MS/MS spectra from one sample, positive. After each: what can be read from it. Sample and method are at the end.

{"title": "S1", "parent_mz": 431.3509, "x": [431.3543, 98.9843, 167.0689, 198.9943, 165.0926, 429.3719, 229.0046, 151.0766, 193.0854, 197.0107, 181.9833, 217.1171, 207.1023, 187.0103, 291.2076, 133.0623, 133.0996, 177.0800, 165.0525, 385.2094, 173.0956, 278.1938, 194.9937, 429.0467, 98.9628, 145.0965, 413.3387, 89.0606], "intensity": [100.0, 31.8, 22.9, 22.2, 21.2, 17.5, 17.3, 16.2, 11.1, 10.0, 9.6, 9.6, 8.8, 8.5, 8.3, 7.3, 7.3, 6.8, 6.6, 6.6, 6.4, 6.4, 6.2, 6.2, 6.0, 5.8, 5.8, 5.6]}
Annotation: Best ion formula, uncertain: C28H47O3+. RT 8.9 min.

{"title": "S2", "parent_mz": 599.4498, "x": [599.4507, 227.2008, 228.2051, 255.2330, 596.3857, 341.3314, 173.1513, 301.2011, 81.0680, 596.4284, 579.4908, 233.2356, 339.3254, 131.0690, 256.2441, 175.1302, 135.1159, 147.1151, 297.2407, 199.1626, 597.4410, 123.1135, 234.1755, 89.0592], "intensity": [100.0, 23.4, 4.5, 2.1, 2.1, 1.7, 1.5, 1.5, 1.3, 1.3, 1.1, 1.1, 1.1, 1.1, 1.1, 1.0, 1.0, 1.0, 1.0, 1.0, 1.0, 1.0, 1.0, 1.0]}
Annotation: Best ion formula, uncertain: C32H64NaO8+. RT 8.7 min.
Annotated peaks: 131.0690 = C6H11O3+; 135.1159 = C10H15+; 227.2008 = C14H27O2+; 301.2011 = C16H29O5+; 339.3254 = C22H43O2+; 599.4507 = C32H64NaO8+ precursor

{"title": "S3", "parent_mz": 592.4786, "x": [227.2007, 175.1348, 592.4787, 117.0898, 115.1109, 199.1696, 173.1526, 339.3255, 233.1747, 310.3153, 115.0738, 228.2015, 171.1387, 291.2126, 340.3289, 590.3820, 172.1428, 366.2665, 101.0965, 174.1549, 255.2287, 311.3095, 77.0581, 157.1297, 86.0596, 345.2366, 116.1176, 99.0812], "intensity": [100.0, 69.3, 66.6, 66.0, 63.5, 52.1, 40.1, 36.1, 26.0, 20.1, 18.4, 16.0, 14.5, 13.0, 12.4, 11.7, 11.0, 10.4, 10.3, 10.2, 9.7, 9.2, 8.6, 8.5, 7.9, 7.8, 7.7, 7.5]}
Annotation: Best ion formula, uncertain: C32H66NO8+. This scan alone may not settle the call. RT 8.8 min.
Annotated peaks: 99.0812 = C6H11O+; 101.0965 = C6H13O+; 115.1109 = C7H15O+; 117.0898 = C6H13O2+; 171.1387 = C10H19O2+; 173.1526 = C10H21O2+; 175.1348 = C12H17N+•; 199.1696 = C12H23O2+; 227.2007 = C14H27O2+; 233.1747 = C12H25O4+; 339.3255 = C22H43O2+; 592.4787 = C32H66NO8+ precursor

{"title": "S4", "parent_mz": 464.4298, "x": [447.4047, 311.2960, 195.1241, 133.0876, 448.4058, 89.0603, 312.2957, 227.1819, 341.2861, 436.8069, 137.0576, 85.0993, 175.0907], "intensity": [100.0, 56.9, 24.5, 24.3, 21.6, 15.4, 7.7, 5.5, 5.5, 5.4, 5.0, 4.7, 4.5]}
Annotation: Tentatively 2-[2-[2-(2-octadecoxyethoxy)ethoxy]ethoxy]ethanol, CCCCCCCCCCCCCCCCCCOCCOCCOCCOCCO or a related isomer (C26H54O5, [M+NH4]+). RT 8.6 min.

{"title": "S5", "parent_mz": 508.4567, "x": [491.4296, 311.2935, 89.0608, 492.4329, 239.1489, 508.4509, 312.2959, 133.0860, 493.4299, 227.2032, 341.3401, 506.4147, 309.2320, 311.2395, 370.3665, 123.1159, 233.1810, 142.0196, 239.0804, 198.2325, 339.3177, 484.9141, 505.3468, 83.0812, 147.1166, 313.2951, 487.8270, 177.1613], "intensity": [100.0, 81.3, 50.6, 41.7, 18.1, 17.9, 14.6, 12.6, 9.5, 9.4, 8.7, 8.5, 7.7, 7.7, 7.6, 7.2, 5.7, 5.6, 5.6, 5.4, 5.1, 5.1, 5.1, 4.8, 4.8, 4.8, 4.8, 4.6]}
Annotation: Best ion formula, uncertain: C28H62NO6+. This ion alone may not settle the call. RT 8.6 min.

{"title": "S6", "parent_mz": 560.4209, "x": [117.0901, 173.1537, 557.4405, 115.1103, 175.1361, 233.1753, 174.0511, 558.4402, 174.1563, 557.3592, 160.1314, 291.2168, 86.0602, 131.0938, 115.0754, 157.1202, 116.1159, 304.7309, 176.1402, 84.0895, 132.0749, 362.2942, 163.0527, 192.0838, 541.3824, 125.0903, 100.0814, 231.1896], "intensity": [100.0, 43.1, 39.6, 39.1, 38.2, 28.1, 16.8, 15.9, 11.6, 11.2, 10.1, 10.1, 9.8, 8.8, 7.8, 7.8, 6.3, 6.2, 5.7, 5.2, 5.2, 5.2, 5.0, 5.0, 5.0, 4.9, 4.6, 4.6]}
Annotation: Fragments with one fitting formula: 173.1537 C10H21O2+, 115.0754 C6H11O2+, 86.0602 C4H8NO+. RT 8.6 min.

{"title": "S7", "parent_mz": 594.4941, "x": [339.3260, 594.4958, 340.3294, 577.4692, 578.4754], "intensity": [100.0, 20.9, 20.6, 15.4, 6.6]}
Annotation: C32H68NO8+; most likely C32H64O8 as [M+NH4]+. No structure assigned. Some main peaks are unassigned, so the spectrum may be mixed. RT 8.7 min.

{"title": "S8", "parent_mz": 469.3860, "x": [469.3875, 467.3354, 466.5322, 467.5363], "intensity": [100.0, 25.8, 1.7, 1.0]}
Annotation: Best ion formula, uncertain: C26H54NaO5+. This ion alone may not settle the call. RT 8.6 min.

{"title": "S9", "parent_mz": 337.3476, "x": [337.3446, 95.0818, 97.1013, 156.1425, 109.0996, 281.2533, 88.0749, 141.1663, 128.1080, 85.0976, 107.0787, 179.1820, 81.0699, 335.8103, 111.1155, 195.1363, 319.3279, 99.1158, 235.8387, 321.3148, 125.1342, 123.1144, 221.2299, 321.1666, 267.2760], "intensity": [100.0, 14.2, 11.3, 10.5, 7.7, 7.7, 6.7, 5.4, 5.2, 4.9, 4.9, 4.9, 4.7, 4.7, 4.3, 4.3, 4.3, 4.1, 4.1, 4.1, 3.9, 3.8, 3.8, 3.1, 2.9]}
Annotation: Best ion formula, uncertain: C23H45O+. This scan alone may not settle the call. RT 8.7 min.

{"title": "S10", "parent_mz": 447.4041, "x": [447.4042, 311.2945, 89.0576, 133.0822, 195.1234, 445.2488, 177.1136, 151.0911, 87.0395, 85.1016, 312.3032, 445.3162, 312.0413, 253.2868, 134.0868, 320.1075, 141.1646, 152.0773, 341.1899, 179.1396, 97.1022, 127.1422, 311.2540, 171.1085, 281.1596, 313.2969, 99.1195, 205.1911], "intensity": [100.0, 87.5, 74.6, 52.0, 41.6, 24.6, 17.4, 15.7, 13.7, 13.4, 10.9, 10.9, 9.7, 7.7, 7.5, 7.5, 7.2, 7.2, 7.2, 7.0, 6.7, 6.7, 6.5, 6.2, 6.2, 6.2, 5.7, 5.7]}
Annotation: Best ion formula, uncertain: C26H55O5+. This scan alone may not settle the call. Some main peaks are unassigned, so the spectrum may be mixed. RT 8.6 min.

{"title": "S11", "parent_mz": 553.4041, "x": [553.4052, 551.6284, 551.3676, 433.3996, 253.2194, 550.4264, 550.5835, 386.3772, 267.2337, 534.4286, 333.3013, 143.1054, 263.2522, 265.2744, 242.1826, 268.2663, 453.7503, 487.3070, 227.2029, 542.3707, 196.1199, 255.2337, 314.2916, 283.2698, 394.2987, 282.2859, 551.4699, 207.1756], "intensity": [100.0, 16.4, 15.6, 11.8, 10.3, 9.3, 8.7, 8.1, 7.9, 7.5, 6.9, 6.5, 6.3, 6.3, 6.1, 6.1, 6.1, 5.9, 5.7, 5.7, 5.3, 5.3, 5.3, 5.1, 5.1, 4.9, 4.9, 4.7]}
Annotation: Best ion formula, uncertain: C30H58NaO7+. This ion alone may not settle the call. RT 8.8 min.

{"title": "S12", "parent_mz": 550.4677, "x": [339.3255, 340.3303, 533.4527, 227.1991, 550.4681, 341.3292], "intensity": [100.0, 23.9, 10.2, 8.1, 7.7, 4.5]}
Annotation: C30H64NO7+; most likely C30H60O7 as [M+NH4]+. No structure assigned. Some main peaks are unassigned, so the spectrum may be mixed. RT 8.7 min.

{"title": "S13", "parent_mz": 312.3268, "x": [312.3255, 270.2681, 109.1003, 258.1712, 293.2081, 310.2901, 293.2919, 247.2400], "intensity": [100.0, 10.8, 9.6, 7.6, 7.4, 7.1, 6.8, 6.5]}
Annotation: Best ion formula, uncertain: C20H42NO+. This scan alone may not settle the call. RT 8.8 min.

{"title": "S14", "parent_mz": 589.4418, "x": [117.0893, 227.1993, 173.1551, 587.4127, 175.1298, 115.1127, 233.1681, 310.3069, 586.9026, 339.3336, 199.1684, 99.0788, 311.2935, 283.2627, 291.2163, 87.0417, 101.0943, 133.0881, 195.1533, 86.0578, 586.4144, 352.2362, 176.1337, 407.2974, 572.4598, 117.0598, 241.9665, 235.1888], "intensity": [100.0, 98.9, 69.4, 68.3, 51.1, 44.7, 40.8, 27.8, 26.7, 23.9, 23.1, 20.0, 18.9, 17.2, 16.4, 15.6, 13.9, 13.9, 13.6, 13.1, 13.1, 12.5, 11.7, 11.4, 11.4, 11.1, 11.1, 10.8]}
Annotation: Best ion formula, uncertain: C36H61O6+. This scan alone may not settle the call. Some main peaks are unassigned, so the spectrum may be mixed. RT 8.7 min.

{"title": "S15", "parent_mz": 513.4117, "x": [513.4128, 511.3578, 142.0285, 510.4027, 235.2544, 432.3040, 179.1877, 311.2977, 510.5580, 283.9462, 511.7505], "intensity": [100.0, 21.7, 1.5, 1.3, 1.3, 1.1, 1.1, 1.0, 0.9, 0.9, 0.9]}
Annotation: Composition C28H58NaO6+; not identified further. This ion alone may not settle the call. RT 8.6 min.

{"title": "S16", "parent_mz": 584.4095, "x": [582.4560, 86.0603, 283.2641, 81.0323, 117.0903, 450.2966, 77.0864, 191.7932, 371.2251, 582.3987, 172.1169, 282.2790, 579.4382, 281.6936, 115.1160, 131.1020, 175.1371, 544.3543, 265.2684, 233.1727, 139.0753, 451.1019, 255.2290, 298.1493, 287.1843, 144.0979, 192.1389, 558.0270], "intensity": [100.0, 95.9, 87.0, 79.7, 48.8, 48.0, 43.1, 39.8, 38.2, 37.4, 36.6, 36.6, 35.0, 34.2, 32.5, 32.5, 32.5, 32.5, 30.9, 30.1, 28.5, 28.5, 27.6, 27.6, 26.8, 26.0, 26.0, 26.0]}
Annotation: Fragments with one fitting formula: 86.0603 C4H8NO+. RT 8.8 min.

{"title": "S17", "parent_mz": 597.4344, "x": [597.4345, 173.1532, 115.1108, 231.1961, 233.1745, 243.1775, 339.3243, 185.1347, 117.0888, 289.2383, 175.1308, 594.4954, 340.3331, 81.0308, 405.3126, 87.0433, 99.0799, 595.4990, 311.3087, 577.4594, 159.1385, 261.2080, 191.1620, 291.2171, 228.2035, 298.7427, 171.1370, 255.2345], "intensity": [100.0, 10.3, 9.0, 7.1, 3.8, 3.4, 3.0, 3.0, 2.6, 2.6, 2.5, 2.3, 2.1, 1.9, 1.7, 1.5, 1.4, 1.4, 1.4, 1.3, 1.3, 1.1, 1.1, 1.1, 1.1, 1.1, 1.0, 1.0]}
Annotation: Best ion formula, uncertain: C32H62NaO8+. This ion alone may not settle the call. RT 8.8 min.
Annotated peaks: 81.0308 = C3H6NaO+; 87.0433 = C4H7O2+; 99.0799 = C6H11O+; 115.1108 = C7H15O+; 159.1385 = C9H19O2+; 171.1370 = C10H19O2+; 173.1532 = C10H21O2+; 231.1961 = C13H27O3+; 233.1745 = C12H25O4+; 289.2383 = C16H33O4+; 291.2171 = C15H31O5+; 339.3243 = C22H43O2+; 597.4345 = C32H62NaO8+ precursor

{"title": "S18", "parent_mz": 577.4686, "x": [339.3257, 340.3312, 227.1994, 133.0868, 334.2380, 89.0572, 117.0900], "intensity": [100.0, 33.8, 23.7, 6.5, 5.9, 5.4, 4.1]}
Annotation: Best ion formula, uncertain: C32H65O8+. This scan alone may not settle the call. RT 8.7 min.
Structure candidates for C32H64O8 [M+H]+, most likely first: CCCCCCCCCCCCCCCCCC(=O)OCCCCOCCOCCOCCOCCOCCO 0.14; CCCCCCCCC=CCCCCCCCCOCCOCCOCCOCCOCCOCCOCCO 0.04; not listed 0.82
Annotated peaks: 117.0900 = C6H13O2+; 227.1994 = C14H27O2+; 339.3257 = C22H43O2+

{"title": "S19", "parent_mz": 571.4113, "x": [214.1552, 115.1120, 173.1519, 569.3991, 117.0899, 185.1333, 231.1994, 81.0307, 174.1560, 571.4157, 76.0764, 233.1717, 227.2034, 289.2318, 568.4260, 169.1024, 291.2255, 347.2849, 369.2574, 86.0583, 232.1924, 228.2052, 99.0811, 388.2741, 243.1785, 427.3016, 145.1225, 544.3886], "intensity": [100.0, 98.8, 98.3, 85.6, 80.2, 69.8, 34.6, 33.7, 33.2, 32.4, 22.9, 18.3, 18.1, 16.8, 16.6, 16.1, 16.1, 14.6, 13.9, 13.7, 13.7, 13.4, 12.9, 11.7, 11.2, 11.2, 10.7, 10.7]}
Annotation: Fragments with one fitting formula: 145.1225 C8H17O2+, 115.1120 C7H15O+, 99.0811 C6H11O+, 76.0764 C3H10NO+. RT 8.6 min.

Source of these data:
Organism: Homo sapiens
Acquired on: maXis
Study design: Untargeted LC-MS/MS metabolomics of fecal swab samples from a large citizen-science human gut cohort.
Clinical group: unhealthy (not otherwise specified)
Material: feces
Extract: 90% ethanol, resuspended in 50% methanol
Title: AmericanGut3K dataset
Keywords: Fecal
